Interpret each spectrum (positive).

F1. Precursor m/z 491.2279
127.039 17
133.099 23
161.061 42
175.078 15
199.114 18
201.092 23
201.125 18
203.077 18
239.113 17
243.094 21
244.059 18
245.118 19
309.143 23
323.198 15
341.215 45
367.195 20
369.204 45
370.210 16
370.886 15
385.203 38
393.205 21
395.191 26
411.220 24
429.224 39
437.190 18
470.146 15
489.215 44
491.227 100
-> Tentative composition C26H35O9+. It comes off at 261 s.

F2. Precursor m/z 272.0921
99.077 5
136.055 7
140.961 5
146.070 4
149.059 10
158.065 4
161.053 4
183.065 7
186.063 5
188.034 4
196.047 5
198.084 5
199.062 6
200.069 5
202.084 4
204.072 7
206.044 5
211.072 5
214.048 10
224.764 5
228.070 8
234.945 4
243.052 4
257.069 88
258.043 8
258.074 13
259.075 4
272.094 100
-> Tentative composition C15H14NO4+. It comes off at 261 s.
Annotated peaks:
  272.094 C15H14NO4+ precursor
  214.048 C12H8NO3+ (C3H6O lost)
  206.044 C10H8NO4+ (C5H6 lost)
  202.084 C12H12NO2+ (C3H2O2 lost)
  200.069 C12H10NO2+ (C3H4O2 lost)
  188.034 C10H6NO3+ (C5H8O lost)
  183.065 C9H11O4+ (C6H3N lost)
  149.059 C9H9O2+

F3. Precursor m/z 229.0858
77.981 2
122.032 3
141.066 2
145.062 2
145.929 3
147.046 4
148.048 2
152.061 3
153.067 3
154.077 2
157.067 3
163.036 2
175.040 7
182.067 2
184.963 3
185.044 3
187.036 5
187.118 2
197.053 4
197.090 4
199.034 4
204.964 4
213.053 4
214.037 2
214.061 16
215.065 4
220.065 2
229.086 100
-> Ion formula C14H13O3+; adduct and structure open. It comes off at 266 s.

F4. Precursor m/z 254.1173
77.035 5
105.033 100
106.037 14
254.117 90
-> Ion formula C16H16NO2+; adduct and structure open. A better scan would help confirm this. It comes off at 267 s.
Annotated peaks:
  254.117 C16H16NO2+ precursor
  105.033 C7H5O+

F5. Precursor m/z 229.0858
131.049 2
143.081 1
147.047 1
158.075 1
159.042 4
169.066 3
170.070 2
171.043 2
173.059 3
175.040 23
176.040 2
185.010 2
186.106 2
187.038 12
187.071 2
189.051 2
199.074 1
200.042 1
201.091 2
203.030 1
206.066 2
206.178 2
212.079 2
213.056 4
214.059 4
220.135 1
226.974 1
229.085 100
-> Likely formula C14H12O3 ([M+H]+, ion C14H13O3+). Class: Coumarins and derivatives. A better scan would help confirm this. It comes off at 268 s.
Structure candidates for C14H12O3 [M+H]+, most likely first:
  0.08 Seselin, CC1(C)C=Cc2c(ccc3ccc(=O)oc23)O1
  0.07 angenomalin, C=C(C)C1Cc2c(ccc3ccc(=O)oc23)O1
  0.85 other
Annotated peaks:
  229.085 C14H13O3+ precursor
  201.091 C13H13O2+ (CO lost)
  199.074 C13H11O2+ (CH2O lost)
  187.038 C11H7O3+ (C3H6 lost)
  175.040 C10H7O3+ (C4H6 lost)
  173.059 C11H9O2+ (C3H4O lost)
  171.043 C11H7O2+ (C3H6O lost)
  131.049 C9H7O+ (C5H6O2 lost)

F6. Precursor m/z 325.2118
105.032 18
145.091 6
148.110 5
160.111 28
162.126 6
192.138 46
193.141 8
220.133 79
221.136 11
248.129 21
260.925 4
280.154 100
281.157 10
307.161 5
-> Tentative composition C17H29N2O4+. It comes off at 268 s.
Structure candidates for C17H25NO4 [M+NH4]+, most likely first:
  0.34 COCC(=O)N(c1c(C)cccc1C)C(C)C(=O)OC(C)C
  0.66 other
Annotated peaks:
  280.154 C15H22NO4+ (C2H7N lost)
  248.129 C14H18NO3+ (C3H11NO lost)
  220.133 C13H18NO2+
  192.138 C12H18NO+
  162.126 C11H16N+
  160.111 C11H14N+
  105.032 C7H5O+

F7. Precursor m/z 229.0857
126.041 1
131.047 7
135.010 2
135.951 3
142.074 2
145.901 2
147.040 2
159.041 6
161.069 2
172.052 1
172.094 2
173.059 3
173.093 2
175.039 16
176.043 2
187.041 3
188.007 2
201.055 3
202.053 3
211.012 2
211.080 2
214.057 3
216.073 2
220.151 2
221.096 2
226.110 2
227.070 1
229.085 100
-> Ion formula C14H13O3+; adduct and structure open. It comes off at 269 s.

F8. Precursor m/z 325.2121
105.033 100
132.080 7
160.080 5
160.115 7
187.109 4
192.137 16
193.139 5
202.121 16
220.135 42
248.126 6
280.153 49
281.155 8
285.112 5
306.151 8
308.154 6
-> Tentative composition C17H29N2O4+. It comes off at 269 s.
Annotated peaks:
  280.153 C15H22NO4+ (C2H7N lost)
  248.126 C14H18NO3+ (C3H11NO lost)
  192.137 C12H18NO+
  132.080 C9H10N+
  105.033 C7H5O+

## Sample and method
Species: Citrus sinensis
MS platform: maXis 4G
Preparation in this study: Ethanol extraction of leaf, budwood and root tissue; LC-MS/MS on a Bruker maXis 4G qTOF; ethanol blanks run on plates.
Run details: strain: Hamlin scion; extract: ethanol; material: Roots
Study: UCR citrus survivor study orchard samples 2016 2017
